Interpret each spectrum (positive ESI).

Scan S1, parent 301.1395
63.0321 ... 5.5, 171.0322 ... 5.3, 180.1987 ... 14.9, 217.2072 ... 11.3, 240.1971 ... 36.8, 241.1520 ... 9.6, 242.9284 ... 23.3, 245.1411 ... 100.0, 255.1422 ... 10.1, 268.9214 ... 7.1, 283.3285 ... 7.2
Ion formula probably C16H22NaO4+. Observed at 33.1 min.

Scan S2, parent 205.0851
80.9766 ... 4.6, 104.0800 ... 48.2, 105.0986 ... 17.6, 134.0469 ... 2.1, 149.0235 ... 100.0 <C8H5O3+ loss of C4H8>, 163.9736 ... 16.5, 176.1218 ... 8.6, 187.1092 ... 6.7
Likely formula C12H12O3 ([M+H]+, ion C12H13O3+). Confidence 0.70. Observed at 33.3 min.
Candidates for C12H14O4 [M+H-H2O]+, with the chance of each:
Monobutyl phthalate, CCCCOC(=O)c1ccccc1C(=O)O 0.11
something else 0.89

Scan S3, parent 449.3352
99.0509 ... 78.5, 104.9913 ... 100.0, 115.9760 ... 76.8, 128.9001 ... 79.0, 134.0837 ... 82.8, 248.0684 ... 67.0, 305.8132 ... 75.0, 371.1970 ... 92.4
Ion formula probably C26H45N2O4+. A better scan would help confirm this. Observed at 33.2 min.

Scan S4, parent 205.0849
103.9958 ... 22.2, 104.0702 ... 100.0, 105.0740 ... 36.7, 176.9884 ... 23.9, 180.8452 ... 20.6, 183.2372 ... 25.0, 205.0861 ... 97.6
Ion formula probably C12H13O3+. A better scan would help confirm this. Observed at 33.0 min.

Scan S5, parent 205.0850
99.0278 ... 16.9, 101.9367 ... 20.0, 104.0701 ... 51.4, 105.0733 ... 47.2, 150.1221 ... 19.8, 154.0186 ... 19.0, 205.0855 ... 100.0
Ion formula probably C12H13O3+. A better scan would help confirm this. Observed at 33.1 min.

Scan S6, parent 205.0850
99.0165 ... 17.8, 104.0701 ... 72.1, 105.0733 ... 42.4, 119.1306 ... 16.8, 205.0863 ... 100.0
Ion formula probably C12H13O3+. A better scan would help confirm this. Observed at 33.4 min.

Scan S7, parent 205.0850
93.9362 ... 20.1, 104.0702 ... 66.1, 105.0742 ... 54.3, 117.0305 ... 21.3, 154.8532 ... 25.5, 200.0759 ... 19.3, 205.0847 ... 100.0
Ion formula probably C12H13O3+. A better scan would help confirm this. Observed at 33.6 min.

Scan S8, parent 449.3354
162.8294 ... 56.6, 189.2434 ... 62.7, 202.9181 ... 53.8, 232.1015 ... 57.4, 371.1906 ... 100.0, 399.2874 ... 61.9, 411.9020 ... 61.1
Ion formula probably C26H45N2O4+. A better scan would help confirm this. Observed at 33.7 min.

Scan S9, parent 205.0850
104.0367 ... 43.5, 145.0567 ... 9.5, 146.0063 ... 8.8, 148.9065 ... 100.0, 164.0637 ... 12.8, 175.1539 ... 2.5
Ion formula probably C12H13O3+. A better scan would help confirm this. Much of the strong signal is not assigned to this ion. Observed at 33.1 min.

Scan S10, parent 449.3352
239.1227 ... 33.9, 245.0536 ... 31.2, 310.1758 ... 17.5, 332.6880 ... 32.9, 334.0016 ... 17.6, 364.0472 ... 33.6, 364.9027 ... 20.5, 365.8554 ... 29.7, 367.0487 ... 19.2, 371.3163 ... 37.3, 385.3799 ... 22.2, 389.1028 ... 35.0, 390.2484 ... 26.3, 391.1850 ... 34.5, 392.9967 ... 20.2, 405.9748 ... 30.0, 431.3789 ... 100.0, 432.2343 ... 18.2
Ion formula probably C26H45N2O4+. A better scan would help confirm this. Much of the strong signal is not assigned to this ion. Observed at 33.2 min.

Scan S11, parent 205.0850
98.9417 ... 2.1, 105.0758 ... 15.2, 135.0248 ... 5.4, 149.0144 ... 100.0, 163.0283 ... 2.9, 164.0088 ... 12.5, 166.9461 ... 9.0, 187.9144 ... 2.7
Ion formula probably C12H13O3+. A better scan would help confirm this. Much of the strong signal is not assigned to this ion. Observed at 33.6 min.

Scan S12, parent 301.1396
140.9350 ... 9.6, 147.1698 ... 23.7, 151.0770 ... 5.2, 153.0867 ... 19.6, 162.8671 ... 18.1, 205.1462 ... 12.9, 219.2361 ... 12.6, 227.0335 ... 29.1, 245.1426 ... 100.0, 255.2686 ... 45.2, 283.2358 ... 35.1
Ion formula probably C16H22NaO4+. A better scan would help confirm this. Observed at 33.7 min.

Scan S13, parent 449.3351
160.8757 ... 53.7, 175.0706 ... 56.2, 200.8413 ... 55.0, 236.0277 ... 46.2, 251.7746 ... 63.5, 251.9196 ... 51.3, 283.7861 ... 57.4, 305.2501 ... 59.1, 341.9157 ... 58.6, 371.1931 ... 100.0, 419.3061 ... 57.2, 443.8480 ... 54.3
The ion is C26H45N2O4+. A better scan would help confirm this. Observed at 33.0 min.

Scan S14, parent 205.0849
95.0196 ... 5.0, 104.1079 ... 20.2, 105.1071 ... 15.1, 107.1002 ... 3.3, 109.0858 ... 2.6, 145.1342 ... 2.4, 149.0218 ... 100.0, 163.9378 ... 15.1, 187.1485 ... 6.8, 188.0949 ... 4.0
The ion is C12H13O3+. A better scan would help confirm this. Much of the strong signal is not assigned to this ion. Observed at 33.0 min.

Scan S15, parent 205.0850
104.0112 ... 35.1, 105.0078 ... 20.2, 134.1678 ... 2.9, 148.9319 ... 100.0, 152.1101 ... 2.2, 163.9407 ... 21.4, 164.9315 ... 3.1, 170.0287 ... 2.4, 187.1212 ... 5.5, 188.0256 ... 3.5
Ion formula probably C12H13O3+. A better scan would help confirm this. Much of the strong signal is not assigned to this ion. Observed at 33.5 min.

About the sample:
Organism: Homo sapiens
MS platform: LTQ Velos ETD
Sample: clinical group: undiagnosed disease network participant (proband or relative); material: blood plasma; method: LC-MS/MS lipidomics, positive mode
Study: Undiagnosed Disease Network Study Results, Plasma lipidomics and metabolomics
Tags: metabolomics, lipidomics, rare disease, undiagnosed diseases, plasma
